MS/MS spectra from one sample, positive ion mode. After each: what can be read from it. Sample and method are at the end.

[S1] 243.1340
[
    127.0504/100 C5H7N2O2+
    110.0235/19 C5H4NO2+
    113.1074/12 C6H13N2+
    141.1016/10 C7H13N2O+
    99.0451/7 C5H7O2+
    84.0426/7
    86.0990/6
    156.0075/5
    184.0245/5
    84.0804/4 C5H10N+
    131.9776/4
    190.0154/4
    97.9682/4
    117.0558/4
    132.0994/4
]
The ion is C11H19N2O4+. Likely class: Carboxylic acids and derivatives. This scan alone may not settle the call. (p = 0.94). Elutes at 0.8 min.

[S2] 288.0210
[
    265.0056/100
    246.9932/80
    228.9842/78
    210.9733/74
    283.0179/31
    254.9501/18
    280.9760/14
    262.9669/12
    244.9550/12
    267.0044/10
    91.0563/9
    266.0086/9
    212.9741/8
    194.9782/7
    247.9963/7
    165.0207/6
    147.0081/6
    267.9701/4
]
Reads as metal adduct ion. (p = 0.62). Elutes at 1.3 min.

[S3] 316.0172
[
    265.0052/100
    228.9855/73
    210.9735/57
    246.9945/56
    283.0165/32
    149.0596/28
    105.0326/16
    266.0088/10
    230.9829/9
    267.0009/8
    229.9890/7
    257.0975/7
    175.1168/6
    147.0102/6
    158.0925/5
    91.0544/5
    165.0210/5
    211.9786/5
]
Fragments with one fitting formula: 91.0544 C7H7+. Elutes at 1.3 min.

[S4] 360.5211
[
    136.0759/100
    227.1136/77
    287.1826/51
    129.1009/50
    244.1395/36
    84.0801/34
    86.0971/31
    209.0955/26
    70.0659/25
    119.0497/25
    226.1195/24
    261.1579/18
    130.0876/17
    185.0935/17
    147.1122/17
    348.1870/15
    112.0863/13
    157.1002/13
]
Fragments with one fitting formula: 136.0759 C8H10NO+, 86.0971 C5H12N+. Elutes at 2.5 min.

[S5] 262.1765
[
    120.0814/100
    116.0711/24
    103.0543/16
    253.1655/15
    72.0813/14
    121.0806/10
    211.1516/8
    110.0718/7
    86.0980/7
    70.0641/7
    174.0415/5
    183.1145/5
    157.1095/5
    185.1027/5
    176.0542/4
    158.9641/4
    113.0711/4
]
Tentative formulas, best first: C11H24N3O4+, score 0.28. Fragments with one fitting formula: 116.0711 C5H10NO2+, 72.0813 C4H10N+. Elutes at 2.7 min.

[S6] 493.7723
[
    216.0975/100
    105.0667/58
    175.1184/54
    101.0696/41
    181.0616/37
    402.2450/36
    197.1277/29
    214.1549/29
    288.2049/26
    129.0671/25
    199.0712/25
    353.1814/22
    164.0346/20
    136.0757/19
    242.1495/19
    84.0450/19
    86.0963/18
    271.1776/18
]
Fragments with one fitting formula: 136.0757 C8H10NO+, 86.0963 C5H12N+, 84.0450 C4H6NO+. Elutes at 2.8 min.

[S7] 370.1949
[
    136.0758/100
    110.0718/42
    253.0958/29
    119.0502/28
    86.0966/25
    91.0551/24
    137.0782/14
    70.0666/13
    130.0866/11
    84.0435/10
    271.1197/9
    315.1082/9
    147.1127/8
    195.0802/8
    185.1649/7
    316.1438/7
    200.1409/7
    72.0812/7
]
Fragments with one fitting formula: 147.1127 C6H15N2O2+, 136.0758 C8H10NO+, 130.0866 C6H12NO2+, 110.0718 C5H8N3+, 86.0966 C5H12N+, 72.0812 C4H10N+. Elutes at 2.8 min.

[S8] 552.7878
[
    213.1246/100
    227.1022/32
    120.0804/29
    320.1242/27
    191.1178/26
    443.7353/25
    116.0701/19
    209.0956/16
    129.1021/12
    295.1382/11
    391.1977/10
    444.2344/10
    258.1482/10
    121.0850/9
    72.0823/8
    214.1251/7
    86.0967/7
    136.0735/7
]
Fragments with one fitting formula: 129.1021 C6H13N2O+, 120.0804 C8H10N+, 86.0967 C5H12N+. Elutes at 3.0 min.

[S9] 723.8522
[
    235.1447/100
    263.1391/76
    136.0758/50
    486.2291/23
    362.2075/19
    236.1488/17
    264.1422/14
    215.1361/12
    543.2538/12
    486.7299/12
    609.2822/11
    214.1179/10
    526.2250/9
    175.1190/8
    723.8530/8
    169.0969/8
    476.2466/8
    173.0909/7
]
Fragments with one fitting formula: 136.0758 C8H10NO+. Elutes at 3.0 min.

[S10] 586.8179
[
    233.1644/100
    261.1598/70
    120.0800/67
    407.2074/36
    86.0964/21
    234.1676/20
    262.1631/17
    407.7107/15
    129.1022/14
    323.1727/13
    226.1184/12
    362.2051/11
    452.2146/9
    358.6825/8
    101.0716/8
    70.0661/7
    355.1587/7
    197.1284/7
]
Fragments with one fitting formula: 129.1022 C6H13N2O+, 101.0716 C4H9N2O+, 86.0964 C5H12N+. Elutes at 3.2 min.

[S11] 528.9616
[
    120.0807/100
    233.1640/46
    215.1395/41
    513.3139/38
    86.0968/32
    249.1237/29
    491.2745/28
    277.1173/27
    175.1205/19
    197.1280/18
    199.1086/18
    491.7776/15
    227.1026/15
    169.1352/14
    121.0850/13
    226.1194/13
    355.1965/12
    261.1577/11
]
Fragments with one fitting formula: 120.0807 C8H10N+, 86.0968 C5H12N+. Elutes at 3.5 min.

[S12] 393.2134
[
    120.0811/100 C8H10N+
    175.0872/41 C10H11N2O+
    234.1230/37 C12H16N3O2+
    136.0770/28
    130.0654/21 C9H8N+
    217.0977/20 C12H13N2O2+
    172.0756/15 C11H10NO+
    121.0832/13
    155.1176/11 C8H15N2O+
    200.0735/10
    84.0797/9
    86.0961/9 C5H12N+
    104.0532/7
    263.1367/7
    132.0796/7
    110.0731/7
    179.0697/7 C10H11O3+
    130.0864/6 C6H12NO2+
]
C19H29N4O5+; most likely C19H28N4O5 as [M+H]+. No structure assigned. Likely class: Polypeptides. (p = 0.96). Elutes at 3.5 min.
Structure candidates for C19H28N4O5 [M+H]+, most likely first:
  Asn-Phe-Leu, CC(C)CC(NC(=O)C(Cc1ccccc1)NC(=O)C(N)CC(N)=O)C(=O)O 0.30
  Asn-Phe-Ile, CCC(C)C(NC(=O)C(Cc1ccccc1)NC(=O)C(N)CC(N)=O)C(=O)O 0.09
  not listed 0.61

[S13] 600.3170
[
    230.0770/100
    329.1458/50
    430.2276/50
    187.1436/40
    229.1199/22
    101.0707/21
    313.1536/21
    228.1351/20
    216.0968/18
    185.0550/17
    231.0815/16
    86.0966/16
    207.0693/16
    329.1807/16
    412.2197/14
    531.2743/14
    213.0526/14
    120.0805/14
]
Fragments with one fitting formula: 120.0805 C8H10N+, 101.0707 C4H9N2O+, 86.0966 C5H12N+. Elutes at 3.6 min.

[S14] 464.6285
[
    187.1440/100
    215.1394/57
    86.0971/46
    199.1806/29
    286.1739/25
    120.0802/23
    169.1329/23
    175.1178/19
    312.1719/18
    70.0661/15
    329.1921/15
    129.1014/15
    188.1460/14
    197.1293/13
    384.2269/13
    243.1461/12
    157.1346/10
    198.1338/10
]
Fragments with one fitting formula: 86.0971 C5H12N+. Elutes at 3.7 min.

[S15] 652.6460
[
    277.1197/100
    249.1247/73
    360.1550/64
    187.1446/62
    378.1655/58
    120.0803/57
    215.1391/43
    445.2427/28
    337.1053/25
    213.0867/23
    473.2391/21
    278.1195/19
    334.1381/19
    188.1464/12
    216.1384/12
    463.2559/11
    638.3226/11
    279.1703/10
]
Fragments with one fitting formula: 120.0803 C8H10N+. Elutes at 4.0 min.

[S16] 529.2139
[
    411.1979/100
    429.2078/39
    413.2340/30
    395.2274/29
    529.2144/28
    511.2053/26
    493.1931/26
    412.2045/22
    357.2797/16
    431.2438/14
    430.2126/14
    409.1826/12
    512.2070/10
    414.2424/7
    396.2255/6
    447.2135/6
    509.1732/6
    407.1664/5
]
Tentative formulas, best first: C25H38ClN2O6S+, score 0.11. Neutral losses: 2 H2O to 493.1931. Elutes at 5.4 min.

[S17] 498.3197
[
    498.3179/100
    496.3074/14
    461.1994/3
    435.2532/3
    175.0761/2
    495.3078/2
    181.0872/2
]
The ion is C28H45NNaO5+. This ion alone may not settle the call. Elutes at 5.9 min.

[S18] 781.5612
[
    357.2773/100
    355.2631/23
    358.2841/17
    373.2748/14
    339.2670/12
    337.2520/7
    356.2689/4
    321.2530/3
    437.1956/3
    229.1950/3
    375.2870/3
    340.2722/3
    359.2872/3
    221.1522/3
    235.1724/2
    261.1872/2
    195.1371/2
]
Tentative composition C48H77O8+. This ion alone may not settle the call. Elutes at 6.2 min.

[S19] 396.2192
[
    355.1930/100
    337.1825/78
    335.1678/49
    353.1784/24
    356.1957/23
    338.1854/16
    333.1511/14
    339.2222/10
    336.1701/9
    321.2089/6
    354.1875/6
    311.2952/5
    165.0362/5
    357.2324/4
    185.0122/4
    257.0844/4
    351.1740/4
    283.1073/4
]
Tentative formulas, best first: C21H34NO4S+, score 0.27. Elutes at 7.3 min.

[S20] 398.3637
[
    214.2534/100 C14H32N+
    138.1278/50 C9H16N+
    166.1236/45 C10H16NO+
    184.1335/28 C10H18NO2+
    352.3563/23
    311.2944/16 C20H39O2+ (C4H9NO lost)
    212.2379/12 C14H30N+
    215.2576/11
    380.3535/11 C24H46NO2+ (H2O lost)
    296.2942/8 C19H38NO+
    139.1125/7 C9H15O+
    184.8852/7
    282.2767/6
    71.0846/6 C5H11+
    115.9606/5
    353.3645/5
    213.2430/5
    93.0683/5
]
C24H48NO3+; most likely C24H47NO3 as [M+H]+. No structure assigned. Likely class: Fatty Acyls. (p = 0.79). Elutes at 8.2 min.
Structure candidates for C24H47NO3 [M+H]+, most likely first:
  CCCCCCCCCCCCCCNC(=O)CCCCCCCCC(=O)O (in silico) 0.20
  not listed 0.80

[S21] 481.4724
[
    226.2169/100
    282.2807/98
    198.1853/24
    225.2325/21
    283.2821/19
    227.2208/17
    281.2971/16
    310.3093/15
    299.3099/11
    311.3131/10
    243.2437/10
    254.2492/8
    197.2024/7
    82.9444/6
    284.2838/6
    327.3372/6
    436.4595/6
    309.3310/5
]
C30H61N2O2+; most likely C30H60N2O2 as [M+H]+. No structure assigned. Elutes at 10.1 min.

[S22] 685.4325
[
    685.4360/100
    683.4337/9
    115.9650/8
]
Tentative composition C42H63NaO4P+. This ion alone may not settle the call. Elutes at 11.3 min.

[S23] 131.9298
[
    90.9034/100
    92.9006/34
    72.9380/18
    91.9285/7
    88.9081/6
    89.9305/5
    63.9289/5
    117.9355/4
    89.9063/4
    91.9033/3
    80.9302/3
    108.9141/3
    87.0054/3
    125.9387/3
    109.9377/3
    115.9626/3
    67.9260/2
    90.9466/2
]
Reads as inorganic or metal-containing ion. (p = 0.80). Elutes at 12.3 min.

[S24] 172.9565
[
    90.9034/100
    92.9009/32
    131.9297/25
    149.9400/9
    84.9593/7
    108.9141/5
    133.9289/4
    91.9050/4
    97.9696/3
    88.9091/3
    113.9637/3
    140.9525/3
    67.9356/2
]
Reads as inorganic or metal-containing ion. (p = 0.80). Elutes at 12.3 min.

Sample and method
Species: Acinonyx jubatus
Instrument: maXis
Preparation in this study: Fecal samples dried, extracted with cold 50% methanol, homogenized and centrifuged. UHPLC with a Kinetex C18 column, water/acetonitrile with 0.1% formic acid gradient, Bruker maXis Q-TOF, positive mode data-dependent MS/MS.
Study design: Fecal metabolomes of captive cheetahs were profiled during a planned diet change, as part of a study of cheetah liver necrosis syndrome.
Treatment: beef-only diet
Method: C18 UHPLC, maXis Q-TOF, positive mode
Extract: 50% methanol
Material: feces
Study: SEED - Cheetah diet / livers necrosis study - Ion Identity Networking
